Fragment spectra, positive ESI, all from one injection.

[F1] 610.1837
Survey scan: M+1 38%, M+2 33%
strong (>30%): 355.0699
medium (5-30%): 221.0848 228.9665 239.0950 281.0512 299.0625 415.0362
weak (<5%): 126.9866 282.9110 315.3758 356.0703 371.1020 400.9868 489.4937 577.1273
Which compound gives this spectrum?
Reads as siloxane background ion. Estimated probability 0.95. RT 21.3 min. Collision energy 23.

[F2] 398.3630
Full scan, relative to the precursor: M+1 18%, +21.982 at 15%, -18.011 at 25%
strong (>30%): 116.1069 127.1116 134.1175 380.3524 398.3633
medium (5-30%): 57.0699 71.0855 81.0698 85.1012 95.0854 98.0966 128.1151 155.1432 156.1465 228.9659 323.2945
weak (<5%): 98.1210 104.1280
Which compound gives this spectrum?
Tentatively the lipid FA 18:1 amide of diisopropanolamine (C24H47NO3, [M+H]+). Estimated probability 0.59. RT 21.3 min. Collision energy 23.
Peak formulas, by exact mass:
- 57.0699 = C4H9+
- 71.0855 = C5H11+
- 81.0698 = C6H9+
- 85.1012 = C6H13+
- 95.0854 = C7H11+
- 98.0966 = C6H12N+
- 116.1069 = C6H14NO+
- 127.1116 = C8H15O+
- 134.1175 = C6H16NO2+
- 155.1432 = C10H19O+
- 323.2945 = C21H39O2+
- 380.3524 = C24H46NO2+
- 398.3633 = C24H48NO3+ precursor

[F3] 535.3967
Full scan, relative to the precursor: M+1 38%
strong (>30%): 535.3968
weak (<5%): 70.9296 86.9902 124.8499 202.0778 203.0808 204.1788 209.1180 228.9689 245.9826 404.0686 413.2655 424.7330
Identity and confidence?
Tentative composition C30H56NaO6+. Another ion of the same compound would help confirm this. RT 21.2 min. Collision energy 23.

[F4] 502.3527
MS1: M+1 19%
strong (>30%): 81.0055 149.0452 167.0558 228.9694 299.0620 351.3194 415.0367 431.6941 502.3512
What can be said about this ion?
Reads as siloxane background ion. A better scan would help confirm this. Estimated probability 0.93. RT 21.4 min. Collision energy 23.

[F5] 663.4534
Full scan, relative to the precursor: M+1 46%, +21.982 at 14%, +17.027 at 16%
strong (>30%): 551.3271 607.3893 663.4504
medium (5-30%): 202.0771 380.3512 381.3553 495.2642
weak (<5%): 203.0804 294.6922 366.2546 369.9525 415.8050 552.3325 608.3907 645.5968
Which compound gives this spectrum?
Likely Tris(2,4-di-tert-butylphenyl)phosphate, CC(C)(C)c1ccc(OP(=O)(Oc2ccc(C(C)(C)C)cc2C(C)(C)C)Oc2ccc(C(C)(C)C)cc2C(C)(C)C)c(C(C)(C)C)c1 (C42H63O4P, [M+H]+). Class: Organic phosphoric acids and derivatives. Estimated probability 0.78. RT 21.2 min. Collision energy 23.
Peak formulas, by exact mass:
- 495.2642 = C30H40O4P+
- 551.3271 = C34H48O4P+
- 607.3893 = C38H56O4P+
- 663.4504 = C42H64O4P+ precursor
Chance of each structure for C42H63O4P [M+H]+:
- Tris(2,4-di-tert-butylphenyl)phosphate, CC(C)(C)c1ccc(OP(=O)(Oc2ccc(C(C)(C)C)cc2C(C)(C)C)Oc2ccc(C(C)(C)C)cc2C(C)(C)C)c(C(C)(C)C)c1 (0.78)
- something else (0.22)

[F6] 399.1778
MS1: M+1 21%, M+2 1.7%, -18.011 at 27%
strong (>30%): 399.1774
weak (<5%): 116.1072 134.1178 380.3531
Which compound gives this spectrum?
Tentative composition C21H28NaO6+. Another ion of the same compound would help confirm this. RT 21.3 min. Collision energy 23.

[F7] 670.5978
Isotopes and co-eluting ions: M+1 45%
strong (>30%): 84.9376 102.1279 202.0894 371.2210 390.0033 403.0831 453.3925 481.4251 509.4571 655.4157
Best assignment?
Tentative composition C40H80NO6+. Class: Glycerolipids. Estimated probability 0.85. RT 21.4 min. Collision energy 23.
Peak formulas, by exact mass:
- 453.3925 = C28H53O4+
- 481.4251 = C30H57O4+
- 509.4571 = C32H61O4+

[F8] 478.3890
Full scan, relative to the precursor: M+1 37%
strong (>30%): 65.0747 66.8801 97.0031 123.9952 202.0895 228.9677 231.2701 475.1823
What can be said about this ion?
Tentative composition C29H52NO4+. A better scan would help confirm this. Much of the strong signal is not assigned to this ion. RT 21.3 min. Collision energy 23.

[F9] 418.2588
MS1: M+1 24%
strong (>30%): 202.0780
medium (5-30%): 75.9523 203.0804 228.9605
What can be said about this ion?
Tentative composition C24H36NO5+. Another ion of the same compound would help confirm this. Estimated probability 0.59. RT 21.2 min. Collision energy 23.
Peak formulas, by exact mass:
- 202.0780 = C16H10+•

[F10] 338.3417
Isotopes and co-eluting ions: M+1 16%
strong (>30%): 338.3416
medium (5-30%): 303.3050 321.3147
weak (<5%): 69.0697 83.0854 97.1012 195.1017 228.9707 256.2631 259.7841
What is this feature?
Tentatively the lipid FA 22:1 amide (C22H43NO, [M+H]+). Estimated probability 0.69. RT 21.3 min. Collision energy 23.
Peak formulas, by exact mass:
- 69.0697 = C5H9+
- 83.0854 = C6H11+
- 97.1012 = C7H13+
- 256.2631 = C16H34NO+
- 303.3050 = C22H39+
- 321.3147 = C22H41O+
- 338.3416 = C22H44NO+ precursor

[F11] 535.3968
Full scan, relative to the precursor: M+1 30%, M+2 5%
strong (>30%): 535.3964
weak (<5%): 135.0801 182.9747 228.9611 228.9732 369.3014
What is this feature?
Tentative composition C30H56NaO6+. Another ion of the same compound would help confirm this. RT 21.4 min. Collision energy 23.

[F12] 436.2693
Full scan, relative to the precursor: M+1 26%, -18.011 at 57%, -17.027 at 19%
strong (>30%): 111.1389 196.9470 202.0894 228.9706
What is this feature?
Tentative composition C24H38NO6+. A better scan would help confirm this. Much of the strong signal is not assigned to this ion. RT 21.4 min. Collision energy 23.

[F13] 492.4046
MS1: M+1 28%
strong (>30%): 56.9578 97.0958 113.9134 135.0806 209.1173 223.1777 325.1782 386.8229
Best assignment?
Tentative composition C30H54NO4+. Much of the strong signal is not assigned to this ion. RT 21.2 min. Collision energy 23.

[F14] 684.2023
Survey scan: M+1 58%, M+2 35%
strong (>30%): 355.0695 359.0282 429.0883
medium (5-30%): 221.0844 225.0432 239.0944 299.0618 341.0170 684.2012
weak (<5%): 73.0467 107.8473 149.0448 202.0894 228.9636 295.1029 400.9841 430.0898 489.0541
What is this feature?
Reads as siloxane background ion. Estimated probability 0.95. RT 21.3 min. Collision energy 23.

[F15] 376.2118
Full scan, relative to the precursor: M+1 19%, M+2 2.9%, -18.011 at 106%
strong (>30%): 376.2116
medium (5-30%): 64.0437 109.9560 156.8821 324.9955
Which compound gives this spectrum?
Tentative composition C21H30NO5+. A better scan would help confirm this. RT 21.4 min. Collision energy 23.

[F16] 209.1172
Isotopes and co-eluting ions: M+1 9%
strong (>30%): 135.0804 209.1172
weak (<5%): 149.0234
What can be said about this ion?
Ion C12H17O3+, likely [M+H]+ of C12H16O3; structure open. Estimated probability 0.78. RT 21.4 min. Collision energy 23.
Peak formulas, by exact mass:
- 135.0804 = C9H11O+
- 209.1172 = C12H17O3+ precursor

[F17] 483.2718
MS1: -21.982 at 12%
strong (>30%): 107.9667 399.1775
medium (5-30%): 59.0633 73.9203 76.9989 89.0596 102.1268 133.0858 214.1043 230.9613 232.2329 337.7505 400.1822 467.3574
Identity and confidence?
Unassigned. RT 21.3 min. Collision energy 23.

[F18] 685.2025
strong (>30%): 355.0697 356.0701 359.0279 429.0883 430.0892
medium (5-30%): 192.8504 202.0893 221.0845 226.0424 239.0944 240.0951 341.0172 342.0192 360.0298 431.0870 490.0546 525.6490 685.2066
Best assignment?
Reads as siloxane background ion. Estimated probability 0.95. The spectrum may be mixed. RT 21.4 min. Collision energy 23.

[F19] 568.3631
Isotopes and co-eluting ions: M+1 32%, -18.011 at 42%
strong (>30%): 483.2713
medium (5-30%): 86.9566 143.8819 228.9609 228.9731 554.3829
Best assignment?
Tentative composition C34H50NO6+. A better scan would help confirm this. RT 21.3 min. Collision energy 23.

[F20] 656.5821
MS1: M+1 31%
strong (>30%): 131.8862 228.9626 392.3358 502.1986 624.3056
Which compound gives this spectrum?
Tentative composition C39H78NO6+. Much of the strong signal is not assigned to this ion. RT 21.4 min. Collision energy 23.

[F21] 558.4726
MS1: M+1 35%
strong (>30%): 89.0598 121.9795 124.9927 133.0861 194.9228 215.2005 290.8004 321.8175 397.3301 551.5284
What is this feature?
Tentative composition C32H64NO6+. RT 21.4 min. Collision energy 23.
Peak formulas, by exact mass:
- 215.2005 = C13H27O2+
- 397.3301 = C24H45O4+

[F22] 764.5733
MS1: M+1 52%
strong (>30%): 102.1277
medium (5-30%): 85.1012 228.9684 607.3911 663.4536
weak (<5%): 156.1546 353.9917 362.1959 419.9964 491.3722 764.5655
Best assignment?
No confident match or formula. RT 21.2 min. Collision energy 23.

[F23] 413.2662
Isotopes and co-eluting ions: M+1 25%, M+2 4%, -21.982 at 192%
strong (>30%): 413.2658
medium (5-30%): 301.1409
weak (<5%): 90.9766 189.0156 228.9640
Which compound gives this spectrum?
Tentatively Diisooctyl phthalate, CC(C)CCCCCOC(=O)c1ccccc1C(=O)OCCCCCC(C)C or a related isomer (C24H38O4, [M+Na]+). Class: Benzene and substituted derivatives. Estimated probability 0.62. RT 21.4 min. Collision energy 23.
Peak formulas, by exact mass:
- 189.0156 = C8H6NaO4+
- 301.1409 = C16H22NaO4+
- 413.2658 = C24H38NaO4+ precursor
Chance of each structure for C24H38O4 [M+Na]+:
- Dioctyl Phthalate, CCCCCCCCOC(=O)c1ccccc1C(=O)OCCCCCCCC (0.30)
- Diisooctyl phthalate, CC(C)CCCCCOC(=O)c1ccccc1C(=O)OCCCCCC(C)C (0.17)
- CCCCCCC(C)OC(=O)c1ccccc1C(=O)OC(C)CCCCCC (0.04)
- something else (0.49)

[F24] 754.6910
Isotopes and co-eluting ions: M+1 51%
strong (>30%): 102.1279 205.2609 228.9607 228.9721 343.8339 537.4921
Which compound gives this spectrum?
Ion formula C46H92NO6+; adduct and structure open. A better scan would help confirm this. RT 21.3 min. Collision energy 23.

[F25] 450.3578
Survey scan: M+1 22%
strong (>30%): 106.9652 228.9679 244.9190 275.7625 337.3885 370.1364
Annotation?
Tentative composition C27H48NO4+. A better scan would help confirm this. Much of the strong signal is not assigned to this ion. RT 21.3 min. Collision energy 23.

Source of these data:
Sample origin: Homo sapiens
MS platform: Thermo Orbitrap Exploris 240
Preparation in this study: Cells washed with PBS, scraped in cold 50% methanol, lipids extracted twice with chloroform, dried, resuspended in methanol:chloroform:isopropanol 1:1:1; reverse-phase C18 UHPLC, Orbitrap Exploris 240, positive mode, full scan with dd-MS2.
Treatment: HCMV infection (TB40/E-GFP)
Time: 48 hours post infection
Material: cultured fibroblast cells
Strain: HFF-hTERT fibroblasts
Dataset: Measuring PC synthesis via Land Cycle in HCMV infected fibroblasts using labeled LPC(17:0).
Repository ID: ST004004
